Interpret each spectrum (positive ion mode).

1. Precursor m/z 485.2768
388.224	5	C21H30N3O4+ loss of C5H7NO
258.130	8
257.128	24	C15H17N2O2+
241.157	11	C15H19N3+•
229.133	30	C14H17N2O+
201.139	48	C13H17N2+
133.084	10
132.080	100	C9H10N+
117.057	11	C8H7N+•
105.070	26	C8H9+
91.054	7	C7H7+
84.080	5	C5H10N+
72.081	8	C4H10N+
70.064	47
-> Likely formula C26H36N4O5 ([M+H]+, ion C26H37N4O5+). Likely class: Carboxylic acids and derivatives. (p = 0.82). tR 9.7 min.

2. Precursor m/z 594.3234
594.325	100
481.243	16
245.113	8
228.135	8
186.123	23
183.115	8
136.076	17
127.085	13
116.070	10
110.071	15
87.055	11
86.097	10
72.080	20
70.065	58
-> By mass alone: 136.076 C8H10NO+, 116.070 C5H10NO2+, 110.071 C5H8N3+, 86.097 C5H12N+, 72.080 C4H10N+, 70.065 C4H8N+. Possible markers: 136.076 (tyrosine immonium), 110.071 (histidine immonium), 86.097 (leucine or isoleucine immonium). No formula scored well. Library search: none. tR 9.6 min.

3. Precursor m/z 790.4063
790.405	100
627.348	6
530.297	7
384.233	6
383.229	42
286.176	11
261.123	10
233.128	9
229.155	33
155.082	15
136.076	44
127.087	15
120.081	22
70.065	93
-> By mass alone: 155.082 C7H11N2O2+, 136.076 C8H10NO+, 127.087 C6H11N2O+, 120.081 C8H10N+, 70.065 C4H8N+. Possible markers: 136.076 (tyrosine immonium), 120.081 (phenylalanine immonium), 70.065 (proline immonium). No formula scored well. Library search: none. tR 9.7 min.

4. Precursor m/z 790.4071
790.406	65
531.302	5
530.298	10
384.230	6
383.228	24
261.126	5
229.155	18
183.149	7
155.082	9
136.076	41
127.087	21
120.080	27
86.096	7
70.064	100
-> By mass alone: 155.082 C7H11N2O2+, 136.076 C8H10NO+, 127.087 C6H11N2O+, 120.080 C8H10N+, 86.096 C5H12N+. Possible markers: 136.076 (tyrosine immonium), 120.080 (phenylalanine immonium). No formula scored well. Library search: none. tR 9.7 min.

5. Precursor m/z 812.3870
812.387	100	C44H54N5O10+ (precursor)
536.246	13
535.263	8
534.233	7
493.204	10	C23H31N3O9+•
405.211	7	C19H33O9+
212.104	7	C9H14N3O3+
195.075	7
155.082	7	C7H11N2O2+
136.076	6	C8H10NO+
120.081	10	C8H10N+
116.070	6	C5H10NO2+
72.081	9	C4H10N+
70.064	35	C4H8N+
-> Best ion formula, uncertain: C44H54N5O10+. (p = 0.52). tR 9.7 min.

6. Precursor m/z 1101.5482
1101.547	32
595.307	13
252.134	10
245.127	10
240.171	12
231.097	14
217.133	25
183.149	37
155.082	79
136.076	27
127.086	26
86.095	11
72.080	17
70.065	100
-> By mass alone: 155.082 C7H11N2O2+, 136.076 C8H10NO+, 72.080 C4H10N+, 70.065 C4H8N+. Possible markers: 136.076 (tyrosine immonium), 70.065 (proline immonium). No formula scored well. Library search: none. tR 9.8 min.

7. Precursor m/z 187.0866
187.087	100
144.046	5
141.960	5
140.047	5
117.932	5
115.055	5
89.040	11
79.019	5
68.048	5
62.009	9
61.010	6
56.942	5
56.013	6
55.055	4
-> Likely formula C11H10N2O ([M+H]+, ion C11H11N2O+). tR 9.7 min.

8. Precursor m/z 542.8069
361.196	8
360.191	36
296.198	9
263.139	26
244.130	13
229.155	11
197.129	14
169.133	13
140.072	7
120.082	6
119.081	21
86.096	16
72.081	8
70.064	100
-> By mass alone: 169.133 C9H17N2O+, 86.096 C5H12N+, 72.081 C4H10N+. Possible markers: 86.096 (leucine or isoleucine immonium). No formula scored well. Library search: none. tR 9.8 min.

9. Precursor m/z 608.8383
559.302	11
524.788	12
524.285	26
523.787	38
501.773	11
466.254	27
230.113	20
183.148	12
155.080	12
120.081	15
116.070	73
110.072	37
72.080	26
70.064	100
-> By mass alone: 120.081 C8H10N+, 116.070 C5H10NO2+. Possible markers: 120.081 (phenylalanine immonium). No formula scored well. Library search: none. tR 9.7 min.

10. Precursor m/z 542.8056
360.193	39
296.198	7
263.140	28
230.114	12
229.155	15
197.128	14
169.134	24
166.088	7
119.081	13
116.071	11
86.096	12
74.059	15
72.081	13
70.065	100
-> By mass alone: 169.134 C9H17N2O+, 116.071 C5H10NO2+, 86.096 C5H12N+, 72.081 C4H10N+, 70.065 C4H8N+. Possible markers: 70.065 (proline immonium). No formula scored well. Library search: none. tR 9.8 min.

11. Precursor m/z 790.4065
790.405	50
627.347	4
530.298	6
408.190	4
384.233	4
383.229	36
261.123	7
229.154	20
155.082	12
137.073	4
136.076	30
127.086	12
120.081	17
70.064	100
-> By mass alone: 155.082 C7H11N2O2+, 136.076 C8H10NO+, 127.086 C6H11N2O+, 120.081 C8H10N+. Possible markers: 136.076 (tyrosine immonium), 120.081 (phenylalanine immonium). No formula scored well. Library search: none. tR 9.7 min.

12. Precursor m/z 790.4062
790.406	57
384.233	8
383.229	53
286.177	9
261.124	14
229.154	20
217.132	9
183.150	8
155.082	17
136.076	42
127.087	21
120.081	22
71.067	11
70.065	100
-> By mass alone: 155.082 C7H11N2O2+, 136.076 C8H10NO+, 127.087 C6H11N2O+, 120.081 C8H10N+, 70.065 C4H8N+. Possible markers: 136.076 (tyrosine immonium), 120.081 (phenylalanine immonium), 70.065 (proline immonium). No formula scored well. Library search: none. tR 9.7 min.

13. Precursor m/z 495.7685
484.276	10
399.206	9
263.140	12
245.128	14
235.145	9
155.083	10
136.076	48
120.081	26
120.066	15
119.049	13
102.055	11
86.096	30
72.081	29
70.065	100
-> By mass alone: 136.076 C8H10NO+, 120.081 C8H10N+, 120.066 C4H10NO3+, 102.055 C4H8NO2+, 86.096 C5H12N+, 72.081 C4H10N+, 70.065 C4H8N+. Possible markers: 136.076 (tyrosine immonium), 120.081 (phenylalanine immonium), 86.096 (leucine or isoleucine immonium). No formula scored well. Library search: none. tR 9.7 min.

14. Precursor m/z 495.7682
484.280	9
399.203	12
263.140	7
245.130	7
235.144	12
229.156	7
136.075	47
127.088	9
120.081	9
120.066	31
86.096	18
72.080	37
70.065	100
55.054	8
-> By mass alone: 136.075 C8H10NO+, 120.081 C8H10N+, 120.066 C4H10NO3+, 72.080 C4H10N+, 70.065 C4H8N+, 55.054 C4H7+. Possible markers: 136.075 (tyrosine immonium), 70.065 (proline immonium). No formula scored well. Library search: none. tR 9.7 min.

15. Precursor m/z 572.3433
572.344	15	C30H46N5O6+ (precursor)
474.279	13
473.276	47	C25H37N4O5+ loss of C5H9NO
376.224	12	C20H30N3O4+
245.129	9	C14H17N2O2+
217.134	9	C13H17N2O+
198.132	10
197.128	100	C10H17N2O2+
169.134	73	C9H17N2O+
126.055	13	C6H8NO2+
120.081	19	C8H10N+
98.060	12	C5H8NO+
72.080	15	C4H10N+
70.065	100	C4H8N+
-> [M+H]+ of C30H45N5O6; a weak lead is CC(C)CC(NC(=O)C(Cc1ccccc1)NC(=O)C1CCCN1C(=O)C1CCCN1C(=O)C(N)C(C)C)C(=O)O or something close to it. Likely class: Polypeptides. (p = 0.61). tR 9.7 min.
Possible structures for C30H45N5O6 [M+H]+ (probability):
CC(C)CC(NC(=O)C(Cc1ccccc1)NC(=O)C1CCCN1C(=O)C1CCCN1C(=O)C(N)C(C)C)C(=O)O (0.61)
other (0.39)

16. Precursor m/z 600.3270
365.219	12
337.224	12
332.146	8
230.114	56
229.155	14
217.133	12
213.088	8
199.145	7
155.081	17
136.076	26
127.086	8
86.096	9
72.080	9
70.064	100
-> By mass alone: 155.081 C7H11N2O2+, 136.076 C8H10NO+, 127.086 C6H11N2O+, 86.096 C5H12N+, 72.080 C4H10N+. Possible markers: 136.076 (tyrosine immonium). No formula scored well. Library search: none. tR 9.7 min.

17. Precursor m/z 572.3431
572.343	8	C30H46N5O6+ (precursor)
474.280	10
473.275	36	C25H37N4O5+ loss of C5H9NO
376.224	7
245.129	8	C14H17N2O2+
217.134	7	C13H17N2O+
198.132	9
197.129	75	C10H17N2O2+
169.133	65	C9H17N2O+
126.056	7	C6H8NO2+
120.081	19	C8H10N+
98.060	9	C5H8NO+
72.080	14	C4H10N+
70.064	100	C4H8N+
-> [M+H]+ of C30H45N5O6; a weak lead is CC(C)CC(NC(=O)C(Cc1ccccc1)NC(=O)C1CCCN1C(=O)C1CCCN1C(=O)C(N)C(C)C)C(=O)O or something close to it. Likely class: Polypeptides. (p = 0.61). tR 9.6 min.
Possible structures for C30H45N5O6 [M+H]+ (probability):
CC(C)CC(NC(=O)C(Cc1ccccc1)NC(=O)C1CCCN1C(=O)C1CCCN1C(=O)C(N)C(C)C)C(=O)O (0.61)
other (0.39)

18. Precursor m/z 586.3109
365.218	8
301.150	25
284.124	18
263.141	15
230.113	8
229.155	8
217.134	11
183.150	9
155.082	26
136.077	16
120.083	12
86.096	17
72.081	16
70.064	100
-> By mass alone: 86.096 C5H12N+, 72.081 C4H10N+. Possible markers: 86.096 (leucine or isoleucine immonium). No formula scored well. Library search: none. tR 9.7 min.

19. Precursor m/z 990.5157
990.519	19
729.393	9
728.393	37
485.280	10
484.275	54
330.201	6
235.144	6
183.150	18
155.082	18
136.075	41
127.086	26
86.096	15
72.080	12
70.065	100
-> By mass alone: 155.082 C7H11N2O2+, 127.086 C6H11N2O+, 86.096 C5H12N+, 72.080 C4H10N+, 70.065 C4H8N+. Possible markers: 86.096 (leucine or isoleucine immonium), 70.065 (proline immonium). No formula scored well. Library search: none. tR 9.7 min.

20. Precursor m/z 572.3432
572.343	12	C30H46N5O6+ (precursor)
474.279	8
473.276	35	C25H37N4O5+ loss of C5H9NO
245.129	10	C14H17N2O2+
217.133	7	C13H17N2O+
198.132	9
197.129	100	C10H17N2O2+
170.137	8
169.134	78	C9H17N2O+
126.055	11	C6H8NO2+
120.081	14	C8H10N+
98.060	7	C5H8NO+
72.080	14	C4H10N+
70.065	81	C4H8N+
-> [M+H]+ of C30H45N5O6; a weak lead is CC(C)CC(NC(=O)C(Cc1ccccc1)NC(=O)C1CCCN1C(=O)C1CCCN1C(=O)C(N)C(C)C)C(=O)O or something close to it. Likely class: Polypeptides. (p = 0.60). tR 9.7 min.
Possible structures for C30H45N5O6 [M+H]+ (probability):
CC(C)CC(NC(=O)C(Cc1ccccc1)NC(=O)C1CCCN1C(=O)C1CCCN1C(=O)C(N)C(C)C)C(=O)O (0.60)
other (0.40)

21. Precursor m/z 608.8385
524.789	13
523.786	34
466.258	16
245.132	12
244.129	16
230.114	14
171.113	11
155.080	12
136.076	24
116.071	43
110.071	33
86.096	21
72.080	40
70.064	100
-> By mass alone: 136.076 C8H10NO+, 116.071 C5H10NO2+, 110.071 C5H8N3+, 86.096 C5H12N+. Possible markers: 136.076 (tyrosine immonium), 110.071 (histidine immonium), 86.096 (leucine or isoleucine immonium). No formula scored well. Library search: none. tR 9.7 min.

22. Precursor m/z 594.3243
594.325	100	C30H45N5NaO6+ (precursor)
481.241	13	C24H34N4NaO5+
429.246	6	C21H34N4NaO4+
230.115	6	C12H17NNaO2+
229.153	9
186.124	21	C8H16N3O2+
183.149	10	C10H19N2O+
147.075	8
136.076	17	C8H10NO+
120.080	10	C8H10N+
116.070	20	C5H10NO2+
86.096	15	C5H12N+
72.081	10	C4H10N+
70.064	49	C4H8N+
-> Best ion formula, uncertain: C30H45N5NaO6+. Another ion of the same compound would help confirm this. (p = 0.67). tR 9.7 min.

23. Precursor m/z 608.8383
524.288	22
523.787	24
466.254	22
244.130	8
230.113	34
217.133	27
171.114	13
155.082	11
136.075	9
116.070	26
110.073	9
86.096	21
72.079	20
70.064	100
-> By mass alone: 155.082 C7H11N2O2+, 116.070 C5H10NO2+. No formula scored well. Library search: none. tR 9.8 min.

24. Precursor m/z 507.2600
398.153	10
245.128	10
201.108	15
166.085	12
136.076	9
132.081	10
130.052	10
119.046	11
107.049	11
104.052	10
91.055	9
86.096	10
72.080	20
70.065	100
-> By mass alone: 136.076 C8H10NO+, 132.081 C9H10N+, 91.055 C7H7+, 86.096 C5H12N+, 70.065 C4H8N+. Possible markers: 70.065 (proline immonium). No formula scored well. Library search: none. tR 9.6 min.

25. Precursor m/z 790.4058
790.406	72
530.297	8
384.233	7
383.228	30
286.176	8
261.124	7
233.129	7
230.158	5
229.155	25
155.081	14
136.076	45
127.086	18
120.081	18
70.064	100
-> By mass alone: 155.081 C7H11N2O2+, 136.076 C8H10NO+, 127.086 C6H11N2O+, 120.081 C8H10N+. Possible markers: 136.076 (tyrosine immonium), 120.081 (phenylalanine immonium). No formula scored well. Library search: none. tR 9.7 min.

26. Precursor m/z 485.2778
388.221	12
257.128	38	C15H17N2O2+
241.154	16	C12H21N2O3+
229.133	28	C14H17N2O+
201.138	80	C13H17N2+
136.077	9
133.084	13
132.081	100	C9H10N+
120.080	9	C8H10N+
105.070	28	C8H9+
98.099	10
86.096	16	C5H12N+
72.081	9	C4H10N+
70.065	37	C4H8N+
-> Likely formula C26H36N4O5 ([M+H]+, ion C26H37N4O5+). Likely class: Carboxylic acids and derivatives. (p = 0.83). tR 9.7 min.

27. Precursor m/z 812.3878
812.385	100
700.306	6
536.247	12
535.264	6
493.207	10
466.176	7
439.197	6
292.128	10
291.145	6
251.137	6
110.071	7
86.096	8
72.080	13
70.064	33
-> By mass alone: 110.071 C5H8N3+, 86.096 C5H12N+, 72.080 C4H10N+. Possible markers: 110.071 (histidine immonium), 86.096 (leucine or isoleucine immonium). No formula scored well. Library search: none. tR 9.7 min.

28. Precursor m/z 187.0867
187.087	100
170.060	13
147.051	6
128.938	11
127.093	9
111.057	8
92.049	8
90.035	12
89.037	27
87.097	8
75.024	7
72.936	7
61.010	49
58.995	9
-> Best ion formula, uncertain: C11H11N2O+. tR 9.7 min.

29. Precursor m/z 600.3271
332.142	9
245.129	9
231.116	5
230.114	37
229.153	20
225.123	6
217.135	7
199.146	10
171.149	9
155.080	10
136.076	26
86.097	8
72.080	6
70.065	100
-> By mass alone: 136.076 C8H10NO+, 86.097 C5H12N+, 72.080 C4H10N+, 70.065 C4H8N+. Possible markers: 136.076 (tyrosine immonium), 70.065 (proline immonium). No formula scored well. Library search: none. tR 9.7 min.

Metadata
Organism or sample type: Pseudomonas aeruginosa
Instrument: timsTOF Pro
Preparation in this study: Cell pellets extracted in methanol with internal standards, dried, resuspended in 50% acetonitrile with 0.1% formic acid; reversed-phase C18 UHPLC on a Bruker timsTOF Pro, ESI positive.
Material: bacterial cell pellet
Method: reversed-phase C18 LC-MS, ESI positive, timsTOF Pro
Medium: LB medium
Strain: isolate MHH17546
Time: grown to OD600 about 2
Extract: methanol
Dataset: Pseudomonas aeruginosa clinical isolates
